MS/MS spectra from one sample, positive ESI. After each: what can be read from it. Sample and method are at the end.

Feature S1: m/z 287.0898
133.062;16(C9H9O+) 153.016;100(C7H5O4+) 154.019;7 161.058;23(C10H9O2+) 287.089;6(C16H15O5+ (precursor))
Assignment: Tentatively isosakuranetin, COc1ccc(C2CC(=O)c3c(O)cc(O)cc3O2)cc1 (C16H14O5, [M+H]+). Class: Flavonoids. (p = 0.67). Elutes at 4.6 min.
Chance of each structure for C16H14O5 [M+H]+: isosakuranetin, COc1ccc(C2CC(=O)c3c(O)cc(O)cc3O2)cc1 (0.67) | something else (0.33)

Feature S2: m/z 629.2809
85.028;4 109.027;6(C6H5O2+) 127.037;51(C6H7O3+) 145.047;8(C6H9O4+) 159.029;4 187.059;14(C8H11O5+)
213.037;8(C9H9O6+) 217.158;4(C15H21O+) 219.172;6(C15H23O+) 231.048;19(C9H11O7+) 235.168;4 237.184;100(C15H25O2+)
238.185;13 249.061;5 273.059;6(C11H13O8+) 291.068;7(C11H15O9+) 357.079;5(C15H17O10+) 374.671;7
375.090;6(C15H19O11+) 383.676;56 384.176;23 384.678;5
Assignment: Ion C30H45O14+, likely [M+H]+ of C30H44O14; structure open. (p = 0.82). Elutes at 4.8 min.

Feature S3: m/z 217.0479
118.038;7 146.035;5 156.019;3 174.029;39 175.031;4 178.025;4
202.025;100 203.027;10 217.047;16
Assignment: [M+H]+ of C12H8O4; probably Bergapten, COc1c2ccoc2cc2oc(=O)ccc12 or a near isomer. (p = 0.75). Elutes at 5.2 min.
Chance of each structure for C12H8O4 [M+H]+: Bergapten, COc1c2ccoc2cc2oc(=O)ccc12 (0.46) | methoxsalen, COc1c2occc2cc2ccc(=O)oc12 (0.06) | 4-methoxyfuro[2,3-f]chromen-7-one, COc1cc2oc(=O)ccc2c2occc12 (0.06) | something else (0.42)

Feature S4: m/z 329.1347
203.106;1(C13H15O2+) 283.092;16(C15H16NaO4+ loss of C2H6O) 284.090;2 329.135;100(C17H22NaO5+ (precursor))
Assignment: Ion C17H22NaO5+, likely [M+Na]+ of C17H22O5; structure open. A better scan would help confirm this. (p = 0.90). Elutes at 5.4 min.
Chance of each structure for C17H22O5 [M+Na]+: CCOC(C)(C)C(O)Cc1c(OC)ccc2ccc(=O)oc12 (0.32) | 8-(2-ethoxy-3-hydroxy-3-methylbutyl)-7-methoxychromen-2-one, CCOC(Cc1c(OC)ccc2ccc(=O)oc12)C(C)(C)O (0.04) | something else (0.64)

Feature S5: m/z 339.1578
131.047;4(C9H7O+) 147.042;15(C9H7O2+) 159.042;6(C10H7O2+) 203.032;100(C11H7O4+) 204.034;11
Assignment: Likely Bergamottin, CC(C)=CCCC(C)=CCOc1c2ccoc2cc2oc(=O)ccc12 (C21H22O4, [M+H]+). (p = 0.72). Elutes at 8.0 min.
Chance of each structure for C21H22O4 [M+H]+: Bergamottin, CC(C)=CCCC(C)=CCOc1c2ccoc2cc2oc(=O)ccc12 (0.72) | something else (0.28)

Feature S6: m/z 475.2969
251.045;100 252.050;9 307.108;85(C16H20O4P+) 308.111;22 309.115;5 363.170;72(C20H28O4P+)
364.173;21 419.238;8
Assignment: Ion C28H44O4P+, likely [M+H]+ of C28H43O4P; structure open. Class: Organic phosphoric acids and derivatives. (p = 0.90). Elutes at 8.2 min.
Chance of each structure for C28H43O4P [M+H]+: bis(2,4-ditert-butylphenyl) hydrogen phosphate, CC(C)(C)c1ccc(OP(=O)(O)Oc2ccc(C(C)(C)C)cc2C(C)(C)C)c(C(C)(C)C)c1 (0.30) | bis(2,6-ditert-butylphenyl) hydrogen phosphate, CC(C)(C)c1cccc(C(C)(C)C)c1OP(=O)(O)Oc1c(C(C)(C)C)cccc1C(C)(C)C (0.07) | CC(C)(C)CC(C)(C)c1ccc(OP(=O)(O)Oc2ccc(C(C)(C)CC(C)(C)C)cc2)cc1 (0.04) | bis(3,5-ditert-butylphenyl) hydrogen phosphate, CC(C)(C)c1cc(OP(=O)(O)Oc2cc(C(C)(C)C)cc(C(C)(C)C)c2)cc(C(C)(C)C)c1 (0.03) | something else (0.56)

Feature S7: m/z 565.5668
281.294;21(C18H37N2+) 282.276;83(C18H36NO+) 283.279;16 284.283;5 299.304;29(C18H39N2O+) 300.305;12
309.327;18 310.309;100(C20H40NO+) 311.310;20 312.314;7 327.336;38(C20H43N2O+) 563.124;5
565.566;9(C36H73N2O2+ (precursor))
Assignment: [M+H]+ of C36H72N2O2; a weak lead is N-[2-(hexadecanoylamino)ethyl]octadecanamide, CCCCCCCCCCCCCCCCCC(=O)NCCNC(=O)CCCCCCCCCCCCCCC or something close to it. (p = 0.52). Elutes at 9.0 min.
Chance of each structure for C36H72N2O2 [M+H]+: N-[2-(hexadecanoylamino)ethyl]octadecanamide, CCCCCCCCCCCCCCCCCC(=O)NCCNC(=O)CCCCCCCCCCCCCCC (0.43) | something else (0.57)

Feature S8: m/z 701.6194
105.069;3 131.083;4 355.298;9(C25H39O+) 384.325;100(C26H42NO+) 385.328;28 386.332;4
401.352;39(C26H45N2O+) 402.355;12 665.599;25 666.602;12 667.604;3
Assignment: Ion formula probably C44H81N2O4+. Class: Fatty Acyls. (p = 0.67). Elutes at 9.6 min.
Chance of each structure for C44H80N2O4 [M+H]+: CCCCCCC(O)CCCCCCCCCCC(=O)NCc1cccc(CNC(=O)CCCCCCCCCCC(O)CCCCCC)c1 (0.28) | CCCCCCC(O)CCCCCCCCCCC(=O)NCc1ccc(CNC(=O)CCCCCCCCCCC(O)CCCCCC)cc1 (0.17) | CCCCCCCC(O)CCCCCCCCCC(=O)NCc1cccc(CNC(=O)CCCCCCCCCC(O)CCCCCCC)c1 (0.03) | something else (0.52)

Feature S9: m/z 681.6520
100.111;7(C6H14N+) 364.358;17(C24H46NO+) 365.361;4 381.383;100(C24H49N2O+) 382.386;27 383.389;5
645.630;78 646.634;33 647.637;9 663.644;7 664.640;4 681.648;4(C42H85N2O4+ (precursor))
Assignment: [M+H]+ of C42H84N2O4; a weak lead is CCCCCCC(O)CCCCCCCCCCC(=O)NCCCCCCNC(=O)CCCCCCCCCCC(O)CCCCCC or something close to it. Class: Fatty Acyls. (p = 0.51). Elutes at 9.6 min.
Chance of each structure for C42H84N2O4 [M+H]+: CCCCCCC(O)CCCCCCCCCCC(=O)NCCCCCCNC(=O)CCCCCCCCCCC(O)CCCCCC (0.51) | CCCCCCCCC(O)CCCCCCCCC(=O)NCCCCCCNC(=O)CCCCCCCCC(O)CCCCCCCC (0.04) | something else (0.45)

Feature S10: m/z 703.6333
365.100;5 384.324;35(C26H42NO+) 385.328;7 401.350;10(C26H45N2O+) 402.360;4 575.501;23(C37H67O4+)
576.507;11 577.522;4 603.535;8 604.543;4(C42H70NO+ loss of C2H13NO3) 665.598;10 666.600;7
703.632;100(C44H83N2O4+ (precursor))
Assignment: [M+H]+ of C44H82N2O4; a weak lead is CCCCCCCCC=CCCCCCCCC(=O)OCC(CN1CCN(C)CC1)OC(=O)CCCCCCCC=CCCCCCCCC or something close to it. A better scan would help confirm this. (p = 0.55). Elutes at 9.6 min.
Chance of each structure for C44H82N2O4 [M+H]+: CCCCCCCCC=CCCCCCCCC(=O)OCC(CN1CCN(C)CC1)OC(=O)CCCCCCCC=CCCCCCCCC (0.55) | something else (0.45)

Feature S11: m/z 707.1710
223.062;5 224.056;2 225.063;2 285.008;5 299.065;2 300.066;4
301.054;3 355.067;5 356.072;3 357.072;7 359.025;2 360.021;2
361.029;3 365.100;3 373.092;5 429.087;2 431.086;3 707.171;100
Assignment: Reads as siloxane background ion. A better scan would help confirm this. (p = 0.92). Elutes at 10.0 min.

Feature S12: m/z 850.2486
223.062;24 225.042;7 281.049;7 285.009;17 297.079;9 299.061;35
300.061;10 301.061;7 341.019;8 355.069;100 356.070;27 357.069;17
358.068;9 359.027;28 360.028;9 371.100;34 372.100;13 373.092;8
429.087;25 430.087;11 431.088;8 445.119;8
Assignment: Reads as siloxane background ion. (p = 0.95). Elutes at 10.9 min.

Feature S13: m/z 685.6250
105.068;11(C8H9+) 355.297;7(C25H39O+) 384.325;63(C26H42NO+) 385.328;18 386.341;100(C26H44NO+) 387.344;28
401.353;18 402.354;4 403.367;17(C26H47N2O+) 404.370;6 667.616;17 668.621;8
Assignment: Ion formula probably C44H81N2O3+. (p = 0.59). Elutes at 11.1 min.
Chance of each structure for C44H80N2O3 [M+H]+: CCCCCCCCCCCCCCCCCC(=O)NCc1cccc(CNC(=O)CCCCCCCCCCC(O)CCCCCC)c1 (0.26) | something else (0.74)

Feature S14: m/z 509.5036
226.214;12(C14H28NO+) 253.263;10(C16H33N2+) 254.246;100(C16H32NO+) 255.249;16 271.273;16(C16H35N2O+) 272.269;3
281.295;10(C18H37N2+) 282.277;100(C18H36NO+) 283.280;24 284.287;4 299.303;20(C18H39N2O+) 310.309;14(C20H40NO+)
311.314;5 509.503;5(C32H65N2O2+ (precursor))
Assignment: [M+H]+ of C32H64N2O2; a weak lead is N-[2-(tetradecanoylamino)ethyl]hexadecanamide, CCCCCCCCCCCCCCCC(=O)NCCNC(=O)CCCCCCCCCCCCC or something close to it. Class: Fatty Acyls. (p = 0.50). Elutes at 11.1 min.
Chance of each structure for C32H64N2O2 [M+H]+: N-[2-(tetradecanoylamino)ethyl]hexadecanamide, CCCCCCCCCCCCCCCC(=O)NCCNC(=O)CCCCCCCCCCCCC (0.50) | something else (0.50)

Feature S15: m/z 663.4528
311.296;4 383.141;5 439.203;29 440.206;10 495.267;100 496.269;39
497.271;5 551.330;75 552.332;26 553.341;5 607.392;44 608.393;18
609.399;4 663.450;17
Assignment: Likely Tris(2,4-di-tert-butylphenyl)phosphate, CC(C)(C)c1ccc(OP(=O)(Oc2ccc(C(C)(C)C)cc2C(C)(C)C)Oc2ccc(C(C)(C)C)cc2C(C)(C)C)c(C(C)(C)C)c1 (C42H63O4P, [M+H]+). Elutes at 11.8 min.

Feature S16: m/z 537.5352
281.294;14(C18H37N2+) 282.278;100(C18H36NO+) 283.280;20 299.304;20(C18H39N2O+) 300.307;4 537.537;4
Assignment: [M+H]+ of C34H68N2O2; a weak lead is N-[2-(hexadecanoylamino)ethyl]hexadecanamide, CCCCCCCCCCCCCCCC(=O)NCCNC(=O)CCCCCCCCCCCCCCC or something close to it. (p = 0.68). Elutes at 12.0 min.
Chance of each structure for C34H68N2O2 [M+H]+: N-[2-(hexadecanoylamino)ethyl]hexadecanamide, CCCCCCCCCCCCCCCC(=O)NCCNC(=O)CCCCCCCCCCCCCCC (0.68) | something else (0.32)

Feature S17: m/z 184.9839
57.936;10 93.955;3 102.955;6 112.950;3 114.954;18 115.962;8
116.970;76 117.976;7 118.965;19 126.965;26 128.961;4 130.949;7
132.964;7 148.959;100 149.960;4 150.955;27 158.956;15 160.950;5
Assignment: Reads as inorganic or metal-containing ion. (p = 0.80). Elutes at 13.2 min.

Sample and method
Source given for the study: food metagenome
Instrument: maXis
Method: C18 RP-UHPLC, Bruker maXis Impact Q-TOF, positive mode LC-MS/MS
Material: food and beverage
Extract: ethanol
Data set: Global Foodomics dataset 3500
Keywords: food
